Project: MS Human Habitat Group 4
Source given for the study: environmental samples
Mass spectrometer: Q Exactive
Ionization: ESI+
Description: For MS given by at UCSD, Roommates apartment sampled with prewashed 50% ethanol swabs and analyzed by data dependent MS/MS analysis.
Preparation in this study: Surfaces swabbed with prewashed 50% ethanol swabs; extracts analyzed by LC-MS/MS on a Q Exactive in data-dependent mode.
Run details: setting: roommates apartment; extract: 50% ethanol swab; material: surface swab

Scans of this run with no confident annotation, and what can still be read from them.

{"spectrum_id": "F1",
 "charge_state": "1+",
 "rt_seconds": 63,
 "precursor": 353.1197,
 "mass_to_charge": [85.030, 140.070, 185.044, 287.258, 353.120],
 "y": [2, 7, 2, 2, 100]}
Tentative composition C15H22NaO8+. Another ion of the same compound would help confirm this.

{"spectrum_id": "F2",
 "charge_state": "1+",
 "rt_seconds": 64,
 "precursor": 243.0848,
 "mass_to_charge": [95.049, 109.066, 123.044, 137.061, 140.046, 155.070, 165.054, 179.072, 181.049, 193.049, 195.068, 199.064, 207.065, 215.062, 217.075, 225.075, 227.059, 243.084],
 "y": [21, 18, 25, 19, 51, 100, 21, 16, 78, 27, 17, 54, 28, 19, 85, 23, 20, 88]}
Precursor loses H2O to 225.075, 2 H2O to 207.065. By mass alone: 123.044 C7H7O2+, 95.049 C6H7O+. Formula: undetermined. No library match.

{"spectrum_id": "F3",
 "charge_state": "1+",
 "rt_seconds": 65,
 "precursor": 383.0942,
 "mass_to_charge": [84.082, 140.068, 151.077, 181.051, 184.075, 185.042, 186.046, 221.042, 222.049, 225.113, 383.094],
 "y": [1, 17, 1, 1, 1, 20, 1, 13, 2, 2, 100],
 "label": ["", "", "", "C9H9O4+", "", "C6H10NaO5+", "", "C9H10NaO5+", "", "C12H17O4+", "precursor"]}
Likely COc1cc(C(=O)OC2OC(CO)C(O)C(O)C2O)cc(O)c1OC or a close isomer (C15H20O10, [M+Na]+).
Candidates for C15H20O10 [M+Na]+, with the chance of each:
Benzoic acid + 1O, 2MeO, O-Hex, COc1cc(C(=O)OC2OC(CO)C(O)C(O)C2O)cc(OC)c1O, p=0.11
Glucosyringic acid, COc1cc(C(=O)O)cc(OC)c1OC1OC(CO)C(O)C(O)C1O, p=0.10
COc1cc(C(=O)OC2OC(CO)C(O)C(O)C2O)cc(O)c1OC, p=0.06
not listed, p=0.73

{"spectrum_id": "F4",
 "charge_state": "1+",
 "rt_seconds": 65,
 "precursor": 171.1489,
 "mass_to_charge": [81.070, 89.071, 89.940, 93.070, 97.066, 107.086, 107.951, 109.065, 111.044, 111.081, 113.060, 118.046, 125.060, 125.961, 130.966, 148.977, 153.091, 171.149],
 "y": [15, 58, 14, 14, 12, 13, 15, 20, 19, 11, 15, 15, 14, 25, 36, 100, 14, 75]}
Tentative composition C9H19N2O+. Some main peaks are unassigned, so the spectrum may be mixed.

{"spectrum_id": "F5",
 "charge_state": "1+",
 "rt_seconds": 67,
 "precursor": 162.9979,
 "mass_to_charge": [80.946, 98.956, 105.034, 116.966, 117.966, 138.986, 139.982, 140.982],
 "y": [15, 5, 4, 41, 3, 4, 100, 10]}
Reads as inorganic or metal-containing ion.

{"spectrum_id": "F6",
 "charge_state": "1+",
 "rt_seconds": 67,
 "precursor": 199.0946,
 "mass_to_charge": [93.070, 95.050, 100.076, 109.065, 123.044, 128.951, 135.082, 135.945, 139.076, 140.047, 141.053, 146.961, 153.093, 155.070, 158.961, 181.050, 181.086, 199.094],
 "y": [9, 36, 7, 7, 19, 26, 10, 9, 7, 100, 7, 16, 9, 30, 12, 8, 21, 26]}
Precursor loses H2O to 181.086. By mass alone: 123.044 C7H7O2+. Formula: undetermined. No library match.

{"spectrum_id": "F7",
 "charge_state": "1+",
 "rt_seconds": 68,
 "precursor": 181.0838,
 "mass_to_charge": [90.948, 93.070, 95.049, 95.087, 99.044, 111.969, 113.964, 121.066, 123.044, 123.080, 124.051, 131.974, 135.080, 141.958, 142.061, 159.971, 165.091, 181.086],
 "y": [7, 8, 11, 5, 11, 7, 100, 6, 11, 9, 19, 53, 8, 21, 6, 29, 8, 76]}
By mass alone: 142.061 C5H8N3O2+, 135.080 C9H11O+, 124.051 C5H6N3O+, 123.044 C7H7O2+, 99.044 C5H7O2+. Formula: undetermined. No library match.

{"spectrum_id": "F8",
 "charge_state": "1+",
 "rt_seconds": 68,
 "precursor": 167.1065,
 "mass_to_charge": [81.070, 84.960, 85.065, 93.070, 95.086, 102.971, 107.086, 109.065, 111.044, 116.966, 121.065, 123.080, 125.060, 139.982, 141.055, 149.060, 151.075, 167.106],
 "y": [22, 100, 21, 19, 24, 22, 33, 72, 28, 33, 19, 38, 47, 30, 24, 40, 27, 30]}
Precursor loses C3H6 to 125.060, C2H6O to 121.065, C4H8 to 111.044, C2H4O2 to 107.086. By mass alone: 125.060 C7H9O2+, 121.065 C8H9O+, 111.044 C6H7O2+, 109.065 C7H9O+, 107.086 C8H11+, 95.086 C7H11+, 93.070 C7H9+, 85.065 C5H9O+, 81.070 C6H9+. Formula: undetermined. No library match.

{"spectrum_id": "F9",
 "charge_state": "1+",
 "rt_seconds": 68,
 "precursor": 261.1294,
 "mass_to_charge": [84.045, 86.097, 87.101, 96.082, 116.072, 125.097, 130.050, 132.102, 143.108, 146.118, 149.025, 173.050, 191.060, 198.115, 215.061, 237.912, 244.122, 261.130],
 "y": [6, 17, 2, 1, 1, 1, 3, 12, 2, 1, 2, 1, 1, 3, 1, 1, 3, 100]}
Formula: undetermined. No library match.

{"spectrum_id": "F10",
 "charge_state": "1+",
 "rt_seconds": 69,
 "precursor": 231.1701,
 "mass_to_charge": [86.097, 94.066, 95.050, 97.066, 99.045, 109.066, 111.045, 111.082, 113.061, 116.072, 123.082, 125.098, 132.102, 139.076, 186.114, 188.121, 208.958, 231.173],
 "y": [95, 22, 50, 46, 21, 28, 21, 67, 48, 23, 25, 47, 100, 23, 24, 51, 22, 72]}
Tentative composition C11H23N2O3+. A better scan would help confirm this.

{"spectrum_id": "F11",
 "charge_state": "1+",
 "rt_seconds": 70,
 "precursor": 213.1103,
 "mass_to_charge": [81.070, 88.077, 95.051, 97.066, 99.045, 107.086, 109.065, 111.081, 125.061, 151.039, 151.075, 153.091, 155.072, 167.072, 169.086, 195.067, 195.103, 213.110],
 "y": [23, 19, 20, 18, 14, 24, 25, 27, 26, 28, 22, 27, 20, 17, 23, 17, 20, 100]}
Tentative composition C9H18NaO4+. The call may need more than this one scan.

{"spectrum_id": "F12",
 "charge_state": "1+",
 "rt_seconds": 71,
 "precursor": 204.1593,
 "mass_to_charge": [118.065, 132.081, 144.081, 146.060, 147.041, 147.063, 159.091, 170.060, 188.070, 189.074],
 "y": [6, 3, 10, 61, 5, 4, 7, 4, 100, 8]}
Formula: undetermined. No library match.

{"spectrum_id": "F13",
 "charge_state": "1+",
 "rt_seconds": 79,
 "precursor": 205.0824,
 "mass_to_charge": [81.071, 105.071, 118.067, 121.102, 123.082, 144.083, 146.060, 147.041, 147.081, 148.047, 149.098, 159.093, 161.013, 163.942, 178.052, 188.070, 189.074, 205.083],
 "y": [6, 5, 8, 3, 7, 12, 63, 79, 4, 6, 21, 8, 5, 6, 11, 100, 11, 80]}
Tentative composition C10H14NaO3+. Some main peaks are unassigned, so the spectrum may be mixed.

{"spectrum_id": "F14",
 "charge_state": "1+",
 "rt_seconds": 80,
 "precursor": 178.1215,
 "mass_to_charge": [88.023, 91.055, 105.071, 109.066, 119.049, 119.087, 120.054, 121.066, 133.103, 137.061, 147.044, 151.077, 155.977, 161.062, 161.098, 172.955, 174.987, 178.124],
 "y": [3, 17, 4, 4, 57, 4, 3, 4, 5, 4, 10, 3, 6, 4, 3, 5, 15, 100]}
Precursor loses C3H9N to 119.049. By mass alone: 91.055 C7H7+. Commonly read as 91.055 (benzyl or tropylium), though other structures fit. Formula: undetermined. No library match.

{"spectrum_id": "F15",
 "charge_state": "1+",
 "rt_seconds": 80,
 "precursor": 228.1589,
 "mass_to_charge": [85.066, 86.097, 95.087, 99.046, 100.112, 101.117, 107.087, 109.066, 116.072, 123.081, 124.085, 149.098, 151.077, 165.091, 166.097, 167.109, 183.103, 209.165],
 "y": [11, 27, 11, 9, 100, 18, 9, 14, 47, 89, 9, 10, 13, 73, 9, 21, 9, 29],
 "label": ["", "C5H12N+", "", "", "C6H14N+", "", "", "", "", "", "", "", "", "C10H13O2+", "", "", "", ""]}
Likely formula C12H21NO3 ([M+H]+, ion C12H22NO3+). A better scan would help confirm this.

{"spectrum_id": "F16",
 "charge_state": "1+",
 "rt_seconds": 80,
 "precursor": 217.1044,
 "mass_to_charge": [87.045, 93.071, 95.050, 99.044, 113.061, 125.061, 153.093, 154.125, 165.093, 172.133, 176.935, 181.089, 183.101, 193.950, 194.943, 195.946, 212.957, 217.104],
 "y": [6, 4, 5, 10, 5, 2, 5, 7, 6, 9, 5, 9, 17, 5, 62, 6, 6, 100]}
Reads as inorganic or metal-containing ion. A better scan would help confirm this.

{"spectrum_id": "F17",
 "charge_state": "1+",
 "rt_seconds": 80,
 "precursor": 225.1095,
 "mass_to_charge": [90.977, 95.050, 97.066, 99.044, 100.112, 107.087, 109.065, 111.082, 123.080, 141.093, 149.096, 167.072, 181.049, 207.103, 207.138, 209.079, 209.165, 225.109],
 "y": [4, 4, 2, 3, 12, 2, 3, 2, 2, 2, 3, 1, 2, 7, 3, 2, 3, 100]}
Tentative composition C10H18NaO4+. A better scan would help confirm this.

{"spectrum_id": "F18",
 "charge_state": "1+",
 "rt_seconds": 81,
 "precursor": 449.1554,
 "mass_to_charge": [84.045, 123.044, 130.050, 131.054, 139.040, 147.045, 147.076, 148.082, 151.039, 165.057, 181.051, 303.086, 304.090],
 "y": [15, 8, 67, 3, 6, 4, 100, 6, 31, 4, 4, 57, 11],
 "label": ["C4H6NO+", "C7H7O2+", "C5H8NO3+", "", "", "C9H7O2+", "C5H11N2O3+", "", "C8H7O3+", "", "", "C16H15O6+", ""]}
Likely formula C21H24N2O9 ([M+H]+, ion C21H25N2O9+).
Candidates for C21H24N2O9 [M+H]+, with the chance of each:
NC(=O)CCC(NCc1c(O)cc(O)c2c1OC(c1ccc(O)c(O)c1)C(O)C2)C(=O)O (in silico), p=0.15
not listed, p=0.85

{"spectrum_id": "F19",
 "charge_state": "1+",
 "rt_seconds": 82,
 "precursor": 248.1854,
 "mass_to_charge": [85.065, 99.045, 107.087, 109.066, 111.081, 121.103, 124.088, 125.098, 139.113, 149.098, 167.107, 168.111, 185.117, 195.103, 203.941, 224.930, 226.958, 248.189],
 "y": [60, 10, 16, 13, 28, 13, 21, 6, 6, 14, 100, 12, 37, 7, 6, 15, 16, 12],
 "label": ["C5H9O+", "C5H7O2+", "", "", "C7H11O+", "", "", "", "", "", "C10H15O2+", "", "C10H17O3+", "", "", "", "", ""]}
Likely formula C12H22O4 ([M+NH4]+, ion C12H26NO4+).

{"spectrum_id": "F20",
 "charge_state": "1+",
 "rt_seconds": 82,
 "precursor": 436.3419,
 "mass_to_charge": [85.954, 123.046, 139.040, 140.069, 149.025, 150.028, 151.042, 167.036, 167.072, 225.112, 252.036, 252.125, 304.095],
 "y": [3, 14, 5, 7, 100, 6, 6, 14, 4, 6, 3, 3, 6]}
Tentative composition C26H46NO4+. A better scan would help confirm this.

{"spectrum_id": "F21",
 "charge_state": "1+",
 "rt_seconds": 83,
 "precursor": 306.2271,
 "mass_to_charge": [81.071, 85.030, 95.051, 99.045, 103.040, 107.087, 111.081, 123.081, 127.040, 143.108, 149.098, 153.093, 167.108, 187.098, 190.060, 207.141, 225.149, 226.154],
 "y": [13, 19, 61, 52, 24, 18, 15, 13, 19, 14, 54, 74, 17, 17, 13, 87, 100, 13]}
Tentative composition C15H32NO5+. The call may need more than this one scan.

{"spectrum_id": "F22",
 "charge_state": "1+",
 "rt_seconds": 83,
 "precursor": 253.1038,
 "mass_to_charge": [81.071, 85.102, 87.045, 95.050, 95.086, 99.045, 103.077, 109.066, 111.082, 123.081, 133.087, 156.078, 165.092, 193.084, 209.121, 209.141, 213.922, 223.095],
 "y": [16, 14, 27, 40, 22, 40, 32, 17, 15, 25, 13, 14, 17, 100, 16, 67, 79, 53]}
Precursor loses CH2O to 223.095, C2H4O2 to 193.084. By mass alone: 133.087 C6H13O3+. Formula: undetermined. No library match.

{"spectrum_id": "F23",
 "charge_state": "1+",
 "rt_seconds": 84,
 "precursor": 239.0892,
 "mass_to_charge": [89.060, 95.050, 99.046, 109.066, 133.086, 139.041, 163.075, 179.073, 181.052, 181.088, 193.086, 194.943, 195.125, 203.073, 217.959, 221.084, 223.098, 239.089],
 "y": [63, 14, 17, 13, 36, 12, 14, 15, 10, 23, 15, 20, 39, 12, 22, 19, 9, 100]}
Composition C10H16NaO5+; not identified further. A better scan would help confirm this.

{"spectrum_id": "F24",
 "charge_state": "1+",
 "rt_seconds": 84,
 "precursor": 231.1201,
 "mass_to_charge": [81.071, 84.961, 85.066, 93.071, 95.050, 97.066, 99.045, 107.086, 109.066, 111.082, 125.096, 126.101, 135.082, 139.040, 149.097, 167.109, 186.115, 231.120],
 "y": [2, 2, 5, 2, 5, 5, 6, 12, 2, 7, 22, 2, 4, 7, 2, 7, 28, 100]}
Composition C9H20NaO5+; not identified further. Another ion of the same compound would help confirm this.

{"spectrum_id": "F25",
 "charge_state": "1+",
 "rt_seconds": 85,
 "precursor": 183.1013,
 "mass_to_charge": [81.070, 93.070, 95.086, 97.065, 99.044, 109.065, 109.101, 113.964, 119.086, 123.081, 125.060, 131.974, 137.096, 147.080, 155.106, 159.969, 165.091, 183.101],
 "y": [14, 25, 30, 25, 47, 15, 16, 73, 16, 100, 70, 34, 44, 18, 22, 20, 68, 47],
 "label": ["C6H9+", "C7H9+", "C7H11+", "C6H9O+", "C5H7O2+", "C7H9O+", "C8H13+", "", "C9H11+", "", "C7H9O2+", "", "C9H13O+", "C10H11O+", "C9H15O2+", "", "C10H13O2+", "precursor"]}
Likely formula C10H14O3 ([M+H]+, ion C10H15O3+).
